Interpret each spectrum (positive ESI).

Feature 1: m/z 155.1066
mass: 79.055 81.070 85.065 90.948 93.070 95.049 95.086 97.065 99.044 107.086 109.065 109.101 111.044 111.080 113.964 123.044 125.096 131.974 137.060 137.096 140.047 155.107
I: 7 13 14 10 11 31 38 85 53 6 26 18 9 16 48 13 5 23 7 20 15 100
ion: [C6H7+] [C6H9+] [C5H9O+] - [C7H9+] [C6H7O+] [C7H11+] [C6H9O+] [C5H7O2+] [C8H11+] [C7H9O+] [C8H13+] [C6H7O2+] [C7H11O+] - - [C8H13O+] - - [C9H13O+] - [C9H15O2+ (precursor)]
Call: C9H15O2+; most likely C9H14O2 as [M+H]+. No structure assigned. RT 58 s.

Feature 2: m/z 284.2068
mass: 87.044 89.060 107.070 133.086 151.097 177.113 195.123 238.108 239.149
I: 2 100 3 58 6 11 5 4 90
ion: - [C4H9O2+] - [C6H13O3+] [C6H15O4+] - [C8H19O5+] - [C10H23O6+]
Call: Tentatively 3,6,9,12,15-Pentaoxaheptadecan-1-ol, CCOCCOCCOCCOCCOCCO (C12H26O6, [M+NH4]+). Class: Organooxygen compounds. RT 62 s.
Ranked candidates for C12H26O6 [M+NH4]+: 0.55 3,6,9,12,15-Pentaoxaheptadecan-1-ol, CCOCCOCCOCCOCCOCCO | 0.45 other

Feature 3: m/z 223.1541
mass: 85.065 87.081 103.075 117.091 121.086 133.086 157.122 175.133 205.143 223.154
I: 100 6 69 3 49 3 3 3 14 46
ion: [C5H9O+] [C5H11O+] [C5H11O2+] - [C5H13O3+] - - - [C10H21O4+] [C10H23O5+ (precursor)]
Call: Tentatively CC(CO)(CO)COCC(C)(CO)CO (C10H22O5, [M+H]+). RT 62 s.
Ranked candidates for C10H22O5 [M+H]+: 0.53 CC(CO)(CO)COCC(C)(CO)CO | 0.05 CCC(O)(CO)COCC(O)(CC)CO | 0.42 other

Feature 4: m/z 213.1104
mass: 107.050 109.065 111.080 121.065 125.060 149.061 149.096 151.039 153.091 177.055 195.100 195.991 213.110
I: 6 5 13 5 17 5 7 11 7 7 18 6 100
ion: [C7H7O+] [C7H9O+] [C7H11O+] [C8H9O+] [C7H9O2+] - - - [C9H13O2+] - [C9H16NaO3+] - [C9H18NaO4+ (precursor)]
Call: C9H18NaO4+; most likely C9H18O4 as [M+Na]+. No structure assigned. RT 63 s.

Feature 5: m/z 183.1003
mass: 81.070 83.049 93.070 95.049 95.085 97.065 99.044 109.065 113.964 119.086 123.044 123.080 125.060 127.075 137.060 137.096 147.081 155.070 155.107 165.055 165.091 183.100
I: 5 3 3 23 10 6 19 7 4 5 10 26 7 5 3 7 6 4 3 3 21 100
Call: Low-mass fragments fit 155.107 C9H15O2+, 155.070 C8H11O3+, 137.096 C9H13O+, 127.075 C7H11O2+, 125.060 C7H9O2+, 123.080 C8H11O+, 123.044 C7H7O2+, 119.086 C9H11+, 109.065 C7H9O+, 99.044 C5H7O2+, 97.065 C6H9O+, 95.085 C7H11+, 95.049 C6H7O+, 93.070 C7H9+, 83.049 C5H7O+, 81.070 C6H9+. RT 65 s.

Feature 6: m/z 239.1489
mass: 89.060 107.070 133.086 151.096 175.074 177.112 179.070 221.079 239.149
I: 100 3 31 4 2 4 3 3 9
ion: [C4H9O2+] - [C6H13O3+] - - - - - [C10H23O6+ (precursor)]
Call: [M+H]+ of C10H22O6, probably pentaethylene glycol, OCCOCCOCCOCCOCCO. Class: Organooxygen compounds. RT 66 s.
Ranked candidates for C10H22O6 [M+H]+: 0.89 pentaethylene glycol, OCCOCCOCCOCCOCCO | 0.11 other

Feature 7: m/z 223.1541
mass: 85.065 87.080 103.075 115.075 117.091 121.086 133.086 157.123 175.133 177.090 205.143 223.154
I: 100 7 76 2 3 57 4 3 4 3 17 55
ion: [C5H9O+] [C5H11O+] [C5H11O2+] - - [C5H13O3+] [C6H13O3+] - - - [C10H21O4+] [C10H23O5+ (precursor)]
Call: Tentatively CC(CO)(CO)COCC(C)(CO)CO (C10H22O5, [M+H]+). RT 68 s.
Ranked candidates for C10H22O5 [M+H]+: 0.53 CC(CO)(CO)COCC(C)(CO)CO | 0.05 CCC(O)(CO)COCC(O)(CC)CO | 0.42 other

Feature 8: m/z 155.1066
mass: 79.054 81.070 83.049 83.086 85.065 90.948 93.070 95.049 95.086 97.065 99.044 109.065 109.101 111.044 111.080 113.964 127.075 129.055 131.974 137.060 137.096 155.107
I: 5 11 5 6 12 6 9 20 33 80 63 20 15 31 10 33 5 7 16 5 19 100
ion: [C6H7+] [C6H9+] [C5H7O+] [C6H11+] [C5H9O+] - [C7H9+] [C6H7O+] [C7H11+] [C6H9O+] [C5H7O2+] [C7H9O+] [C8H13+] [C6H7O2+] [C7H11O+] - [C7H11O2+] - - - [C9H13O+] [C9H15O2+ (precursor)]
Call: C9H15O2+; most likely C9H14O2 as [M+H]+. No structure assigned. RT 75 s.

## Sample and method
Organism listed for the study: Homo sapiens
MS platform: Q Exactive
Preparation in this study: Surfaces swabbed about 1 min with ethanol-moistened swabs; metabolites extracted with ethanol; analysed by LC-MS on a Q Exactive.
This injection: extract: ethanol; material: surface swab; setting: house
Data set: Homechem LCMS data
Keywords: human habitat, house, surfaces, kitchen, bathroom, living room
